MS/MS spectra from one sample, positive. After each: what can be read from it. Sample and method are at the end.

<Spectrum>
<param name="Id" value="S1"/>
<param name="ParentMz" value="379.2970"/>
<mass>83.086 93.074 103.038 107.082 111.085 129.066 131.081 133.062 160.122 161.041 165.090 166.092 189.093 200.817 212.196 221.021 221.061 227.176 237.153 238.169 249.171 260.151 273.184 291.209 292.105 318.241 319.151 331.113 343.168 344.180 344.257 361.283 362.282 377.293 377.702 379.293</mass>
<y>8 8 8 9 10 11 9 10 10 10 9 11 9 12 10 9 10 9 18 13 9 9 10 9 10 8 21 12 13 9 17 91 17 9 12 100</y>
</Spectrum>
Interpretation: By mass alone: 129.066 C5H9N2O2+, 107.082 C3H11N2O2+, 83.086 C6H11+. Retention time: 266 s.

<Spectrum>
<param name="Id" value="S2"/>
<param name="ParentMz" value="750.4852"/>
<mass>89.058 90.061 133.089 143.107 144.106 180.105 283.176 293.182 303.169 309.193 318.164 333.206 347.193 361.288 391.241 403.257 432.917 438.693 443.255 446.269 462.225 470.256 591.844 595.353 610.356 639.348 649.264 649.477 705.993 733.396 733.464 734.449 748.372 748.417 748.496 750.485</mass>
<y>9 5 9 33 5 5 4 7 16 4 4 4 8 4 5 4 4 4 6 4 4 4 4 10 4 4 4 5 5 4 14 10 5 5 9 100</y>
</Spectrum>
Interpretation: Best ion formula, uncertain: C34H72NO16+. This scan alone may not settle the call. Retention time: 267 s.

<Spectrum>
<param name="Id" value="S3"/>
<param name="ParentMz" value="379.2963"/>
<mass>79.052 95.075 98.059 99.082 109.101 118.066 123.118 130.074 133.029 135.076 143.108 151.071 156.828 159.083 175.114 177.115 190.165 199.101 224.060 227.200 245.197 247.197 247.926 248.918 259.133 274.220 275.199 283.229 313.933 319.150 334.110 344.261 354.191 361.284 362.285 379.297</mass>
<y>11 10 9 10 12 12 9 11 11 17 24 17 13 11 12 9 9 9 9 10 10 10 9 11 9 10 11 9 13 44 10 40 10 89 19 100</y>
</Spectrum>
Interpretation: Best ion formula, uncertain: C22H39N2O3+. This scan alone may not settle the call. Retention time: 267 s.

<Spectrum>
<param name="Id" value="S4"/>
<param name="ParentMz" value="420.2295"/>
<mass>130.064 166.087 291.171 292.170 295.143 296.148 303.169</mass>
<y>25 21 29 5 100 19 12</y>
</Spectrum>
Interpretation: Best ion formula, uncertain: C25H30N3O3+. Retention time: 269 s.

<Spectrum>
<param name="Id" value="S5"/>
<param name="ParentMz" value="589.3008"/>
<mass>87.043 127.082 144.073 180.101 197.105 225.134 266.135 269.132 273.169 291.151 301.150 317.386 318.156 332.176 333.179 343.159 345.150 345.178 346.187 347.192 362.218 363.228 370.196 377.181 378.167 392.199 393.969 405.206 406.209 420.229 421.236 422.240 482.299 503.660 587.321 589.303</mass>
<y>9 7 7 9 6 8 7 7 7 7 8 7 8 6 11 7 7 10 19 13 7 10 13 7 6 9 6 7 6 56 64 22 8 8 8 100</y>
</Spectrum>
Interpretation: Ion C33H41N4O6+, likely [M+H]+ of C33H40N4O6; structure open. This scan alone may not settle the call. Retention time: 269 s.
Assigned peaks: 87.043: C4H7O2+ | 180.101: C10H14NO2+ | 269.132: C21H17+ | 273.169: C14H25O5+ | 301.150: C12H21N4O5+ | 332.176: C21H22N3O+ | 347.192: C14H27N4O6+ | 370.196: C17H28N3O6+ | 377.181: C18H25N4O5+ | 392.199: C26H24N4+• | 405.206: C26H29O4+ | 421.236: C27H33O4+ | 589.303: C33H41N4O6+ precursor
Chance of each structure for C33H40N4O6 [M+H]+: C=CC1=C(C)C(=O)NC1Cc1[nH]c(Cc2[nH]c3c(c2C)C(=O)CC3=C2NC(C(=O)O)C(C)C2CCC(=O)O)c(CC)c1C (0.28) | CCC1=C(C)C(=Cc2[nH]c(Cc3[nH]c(C=C4NC(=O)C(C)=C4CC)c(C)c3CCC(=O)O)c(CCC(=O)O)c2C)NC1=O (0.07) | C=CC1=C(C)C(=O)NC1Cc1[nH]c(Cc2[nH]c3c(c2C)C(=O)CC3=C2NC(CC(=O)O)C(C)C2CC(=O)O)c(CC)c1C (0.06) | COCOCCn1c(=O)c(-c2cccc(C)c2C)cn(CC(=O)N2CCC(N3CCc4ccccc4CC3=O)CC2)c1=O (0.04) | other (0.55)

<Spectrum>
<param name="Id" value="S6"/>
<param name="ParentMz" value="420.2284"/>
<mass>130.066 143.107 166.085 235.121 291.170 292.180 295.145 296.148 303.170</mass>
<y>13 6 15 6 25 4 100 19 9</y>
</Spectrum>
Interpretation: Best ion formula, uncertain: C25H30N3O3+. Retention time: 270 s.

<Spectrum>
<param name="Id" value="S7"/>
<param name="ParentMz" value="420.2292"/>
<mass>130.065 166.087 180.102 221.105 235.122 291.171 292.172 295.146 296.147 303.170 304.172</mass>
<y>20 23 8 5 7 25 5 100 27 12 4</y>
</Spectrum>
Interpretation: Best ion formula, uncertain: C25H30N3O3+. This scan alone may not settle the call. Retention time: 271 s.

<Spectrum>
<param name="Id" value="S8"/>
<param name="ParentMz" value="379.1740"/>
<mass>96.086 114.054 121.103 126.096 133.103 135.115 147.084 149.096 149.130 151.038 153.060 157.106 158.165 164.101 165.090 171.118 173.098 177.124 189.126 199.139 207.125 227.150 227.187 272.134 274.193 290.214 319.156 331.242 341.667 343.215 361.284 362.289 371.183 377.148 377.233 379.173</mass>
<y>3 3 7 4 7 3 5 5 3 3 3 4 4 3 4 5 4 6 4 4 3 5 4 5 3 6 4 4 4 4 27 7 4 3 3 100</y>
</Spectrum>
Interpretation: Best ion formula, uncertain: C18H28NaO7+. This scan alone may not settle the call. Retention time: 271 s.

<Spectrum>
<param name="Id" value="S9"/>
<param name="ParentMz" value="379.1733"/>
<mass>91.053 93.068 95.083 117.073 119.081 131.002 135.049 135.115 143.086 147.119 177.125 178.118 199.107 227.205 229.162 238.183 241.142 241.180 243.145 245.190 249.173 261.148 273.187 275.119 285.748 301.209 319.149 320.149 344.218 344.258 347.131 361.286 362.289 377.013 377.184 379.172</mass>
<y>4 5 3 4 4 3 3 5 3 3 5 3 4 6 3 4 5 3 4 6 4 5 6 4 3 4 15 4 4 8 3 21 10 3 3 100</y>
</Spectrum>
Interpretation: Composition C18H28NaO7+; not identified further. This scan alone may not settle the call. Retention time: 272 s.

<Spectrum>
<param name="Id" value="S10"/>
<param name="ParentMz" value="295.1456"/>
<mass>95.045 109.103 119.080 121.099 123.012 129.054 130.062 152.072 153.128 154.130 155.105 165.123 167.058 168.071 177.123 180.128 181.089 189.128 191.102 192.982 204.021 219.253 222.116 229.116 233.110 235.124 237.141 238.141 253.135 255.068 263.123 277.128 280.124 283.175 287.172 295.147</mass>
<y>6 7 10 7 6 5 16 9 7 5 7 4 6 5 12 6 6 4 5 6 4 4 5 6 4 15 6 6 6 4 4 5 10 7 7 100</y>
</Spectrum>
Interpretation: Mass differences fit C2H2O to 253.135, C2H4O2 to 235.124. Retention time: 272 s.

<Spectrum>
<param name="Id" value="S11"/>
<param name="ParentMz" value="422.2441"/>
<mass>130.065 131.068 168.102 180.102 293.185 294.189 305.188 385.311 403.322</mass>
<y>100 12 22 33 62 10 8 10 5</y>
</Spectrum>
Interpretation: Ion C25H32N3O3+, likely [M+H]+ of C25H31N3O3; structure open. Retention time: 273 s.
Assigned peaks: 130.065: C9H8N+ | 168.102: C9H14NO2+ | 180.102: C10H14NO2+ | 293.185: C16H25N2O3+

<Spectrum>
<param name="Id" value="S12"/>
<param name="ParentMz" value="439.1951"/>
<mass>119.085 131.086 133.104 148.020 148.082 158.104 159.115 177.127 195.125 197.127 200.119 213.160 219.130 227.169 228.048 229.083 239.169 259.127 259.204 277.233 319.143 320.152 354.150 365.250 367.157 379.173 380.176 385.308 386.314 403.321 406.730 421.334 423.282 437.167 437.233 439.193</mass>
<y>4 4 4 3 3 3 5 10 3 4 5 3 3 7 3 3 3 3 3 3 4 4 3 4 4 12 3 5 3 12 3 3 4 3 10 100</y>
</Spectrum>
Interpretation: Best ion formula, uncertain: C20H32NaO9+. This scan alone may not settle the call. Retention time: 274 s.

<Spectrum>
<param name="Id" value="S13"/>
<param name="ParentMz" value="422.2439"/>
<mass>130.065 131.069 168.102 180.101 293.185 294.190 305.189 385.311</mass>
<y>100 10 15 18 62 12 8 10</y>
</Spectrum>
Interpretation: Ion C25H32N3O3+, likely [M+H]+ of C25H31N3O3; structure open. Retention time: 274 s.
Assigned peaks: 130.065: C9H8N+ | 168.102: C9H14NO2+ | 180.101: C10H14NO2+ | 293.185: C16H25N2O3+ | 305.189: C22H25O+

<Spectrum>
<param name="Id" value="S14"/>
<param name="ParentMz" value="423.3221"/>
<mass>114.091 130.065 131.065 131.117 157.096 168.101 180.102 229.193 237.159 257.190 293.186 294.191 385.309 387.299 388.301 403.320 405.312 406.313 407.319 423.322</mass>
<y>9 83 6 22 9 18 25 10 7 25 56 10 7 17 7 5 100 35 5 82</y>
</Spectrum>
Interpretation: Ion C24H43N2O4+, likely [M+H]+ of C24H42N2O4; structure open. This scan alone may not settle the call. Retention time: 275 s.
Assigned peaks: 114.091: C6H12NO+ | 130.065: C9H8N+ | 131.117: C6H15N2O+ | 168.101: C9H14NO2+ | 180.102: C10H14NO2+ | 237.159: C13H21N2O2+ | 293.186: C16H25N2O3+ | 387.299: C24H39N2O2+ | 405.312: C24H41N2O3+ | 423.322: C24H43N2O4+ precursor

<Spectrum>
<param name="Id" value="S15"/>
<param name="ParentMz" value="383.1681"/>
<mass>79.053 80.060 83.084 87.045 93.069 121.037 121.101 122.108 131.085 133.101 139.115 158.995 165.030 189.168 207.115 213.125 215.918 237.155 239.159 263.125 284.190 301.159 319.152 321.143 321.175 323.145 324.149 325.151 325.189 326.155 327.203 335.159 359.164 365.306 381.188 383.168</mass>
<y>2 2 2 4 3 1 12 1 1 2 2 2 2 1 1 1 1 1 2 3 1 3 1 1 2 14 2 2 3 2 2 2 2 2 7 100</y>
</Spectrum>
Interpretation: Best ion formula, uncertain: C17H28NaO8+. This scan alone may not settle the call. Retention time: 275 s.
Assigned peaks: 79.053: C6H7+ | 87.045: C4H7O2+ | 93.069: C7H9+ | 121.101: C9H13+ | 131.085: C10H11+ | 133.101: C10H13+ | 213.125: C13H18NaO+ | 263.125: C13H20NaO4+ | 319.152: C16H24NaO5+ | 323.145: C15H24NaO6+ | 383.168: C17H28NaO8+ precursor

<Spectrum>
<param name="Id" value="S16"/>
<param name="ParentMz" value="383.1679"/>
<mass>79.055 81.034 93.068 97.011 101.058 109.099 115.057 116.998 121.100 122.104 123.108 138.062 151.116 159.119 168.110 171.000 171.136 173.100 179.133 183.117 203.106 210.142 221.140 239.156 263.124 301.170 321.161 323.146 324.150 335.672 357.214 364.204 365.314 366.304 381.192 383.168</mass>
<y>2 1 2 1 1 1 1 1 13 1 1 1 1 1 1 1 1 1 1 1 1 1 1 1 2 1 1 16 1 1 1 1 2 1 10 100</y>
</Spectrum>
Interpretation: Best ion formula, uncertain: C17H28NaO8+. This scan alone may not settle the call. Retention time: 276 s.
Assigned peaks: 81.034: C5H5O+ | 121.100: C9H13+ | 183.117: C14H15+ | 203.106: C13H15O2+ | 263.124: C13H20NaO4+ | 323.146: C15H24NaO6+ | 383.168: C17H28NaO8+ precursor

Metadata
Sample origin: Homo sapiens
Acquired on: maXis
Study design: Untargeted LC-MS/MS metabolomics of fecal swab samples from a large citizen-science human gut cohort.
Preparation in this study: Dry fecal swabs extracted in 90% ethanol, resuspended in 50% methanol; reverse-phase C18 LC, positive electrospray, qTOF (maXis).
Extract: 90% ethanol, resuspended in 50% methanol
Material: feces
Clinical group: unhealthy (not otherwise specified)
Project: AmericanGut3K dataset
Tags: Fecal
